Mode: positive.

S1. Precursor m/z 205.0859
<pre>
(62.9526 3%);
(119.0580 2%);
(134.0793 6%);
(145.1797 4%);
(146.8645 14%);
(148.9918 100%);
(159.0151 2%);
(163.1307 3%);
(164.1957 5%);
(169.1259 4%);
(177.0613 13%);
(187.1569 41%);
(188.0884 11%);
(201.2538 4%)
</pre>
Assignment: Tentative composition C12H13O3+. This scan alone may not settle the call. Some main peaks are unassigned, so the spectrum may be mixed. Retention 176 s.

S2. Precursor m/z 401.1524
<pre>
(123.0440 2%);
(178.0321 100%) C9H8NOS+;
(192.0478 3%);
(223.0899 1%);
(296.0741 12%) C17H14NO2S+;
(298.0896 4%) C17H16NO2S+;
(341.1317 1%);
(356.0953 20%) C19H18NO4S+;
(401.1527 28%) C21H25N2O4S+ precursor
</pre>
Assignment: Tentatively CC(=O)OC1C(=O)N(CCN(C)C)c2ccccc2SC1c1ccc(O)cc1 (C21H24N2O4S, [M+H]+). Estimated probability 0.55. Retention 183 s.
Chance of each structure for C21H24N2O4S [M+H]+: CC(=O)OC1C(=O)N(CCN(C)C)c2ccccc2SC1c1ccc(O)cc1 (55%); N-Desmethyl Diltiazem, CNCCN1C(=O)C(OC(C)=O)C(c2ccc(OC)cc2)Sc2ccccc21 (13%); other (32%)

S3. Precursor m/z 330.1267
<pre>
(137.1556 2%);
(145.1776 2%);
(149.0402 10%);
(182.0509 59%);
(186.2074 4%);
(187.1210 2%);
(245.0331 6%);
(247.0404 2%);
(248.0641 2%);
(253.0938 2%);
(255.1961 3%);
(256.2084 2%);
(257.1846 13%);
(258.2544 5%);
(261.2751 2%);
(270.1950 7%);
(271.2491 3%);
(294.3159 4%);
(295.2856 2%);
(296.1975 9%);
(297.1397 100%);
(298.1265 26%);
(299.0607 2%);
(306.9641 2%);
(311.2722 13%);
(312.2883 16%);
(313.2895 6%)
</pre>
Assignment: The ion is C17H20N3O2S+. This scan alone may not settle the call. Retention 189 s.

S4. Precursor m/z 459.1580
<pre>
(116.0704 35%) C5H10NO2+;
(148.0215 1%);
(175.0865 1%);
(177.0538 1%);
(178.0320 8%) C9H8NOS+;
(191.0160 9%) C10H7O2S+;
(205.0432 1%);
(207.0585 51%) C10H11N2OS+;
(209.0744 2%);
(219.0653 2%);
(235.0535 6%);
(251.0840 2%);
(267.0796 5%);
(310.0894 100%) C18H16NO2S+;
(323.1209 20%) C19H19N2OS+;
(339.1176 1%);
(367.1106 12%) C20H19N2O3S+;
(399.1357 1%)
</pre>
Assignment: C23H27N2O6S+; most likely C23H26N2O6S as [M+H]+. No structure assigned. Estimated probability 0.88. Retention 197 s.
Chance of each structure for C23H26N2O6S [M+H]+: COC(=O)N(C)CCN1C(=O)C(OC(C)=O)C(c2ccc(OC)cc2)Sc2ccccc21 (in silico) (22%); other (78%)

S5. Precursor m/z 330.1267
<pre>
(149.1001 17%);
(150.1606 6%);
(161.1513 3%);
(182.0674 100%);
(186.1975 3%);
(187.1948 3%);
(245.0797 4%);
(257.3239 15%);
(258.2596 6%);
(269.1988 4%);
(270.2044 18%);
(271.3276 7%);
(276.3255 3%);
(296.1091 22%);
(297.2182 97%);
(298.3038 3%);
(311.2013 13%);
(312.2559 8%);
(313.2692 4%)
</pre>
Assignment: Tentative composition C17H20N3O2S+. Retention 200 s.

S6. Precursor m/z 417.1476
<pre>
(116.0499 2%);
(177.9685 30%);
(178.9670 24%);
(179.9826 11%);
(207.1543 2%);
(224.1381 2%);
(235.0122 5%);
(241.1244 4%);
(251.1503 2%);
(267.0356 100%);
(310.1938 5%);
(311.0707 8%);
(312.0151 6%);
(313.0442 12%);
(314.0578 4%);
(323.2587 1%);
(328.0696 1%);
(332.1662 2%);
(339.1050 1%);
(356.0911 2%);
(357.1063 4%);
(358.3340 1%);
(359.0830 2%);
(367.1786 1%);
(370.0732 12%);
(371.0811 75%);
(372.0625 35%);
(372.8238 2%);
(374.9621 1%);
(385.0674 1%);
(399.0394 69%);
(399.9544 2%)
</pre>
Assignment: Tentative composition C21H23ClFN4O2+. Retention 204 s.

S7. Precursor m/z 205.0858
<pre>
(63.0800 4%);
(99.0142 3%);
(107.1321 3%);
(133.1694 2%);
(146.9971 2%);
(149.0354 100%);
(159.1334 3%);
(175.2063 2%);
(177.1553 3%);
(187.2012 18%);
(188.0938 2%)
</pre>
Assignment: Tentative composition C12H13O3+. This scan alone may not settle the call. Some main peaks are unassigned, so the spectrum may be mixed. Retention 211 s.

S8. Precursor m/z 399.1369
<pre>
(116.0704 21%) C5H10NO2+;
(128.9533 3%);
(143.0100 2%);
(164.9212 1%);
(191.0160 7%) C10H7O2S+;
(199.0728 6%);
(207.0587 19%) C10H11N2OS+;
(213.0546 13%) C13H9O3+;
(299.1621 1%);
(310.0895 100%) C18H16NO2S+;
(323.1211 15%) C19H19N2OS+;
(338.8835 1%);
(339.1150 1%);
(367.1110 9%) C20H19N2O3S+;
(381.3148 2%)
</pre>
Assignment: Tentative composition C21H23N2O4S+. Estimated probability 0.70. Retention 213 s.

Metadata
Sample origin: Homo sapiens
Method: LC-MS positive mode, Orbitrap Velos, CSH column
Material: plasma
Extract: modified Folch chloroform/methanol
Dataset: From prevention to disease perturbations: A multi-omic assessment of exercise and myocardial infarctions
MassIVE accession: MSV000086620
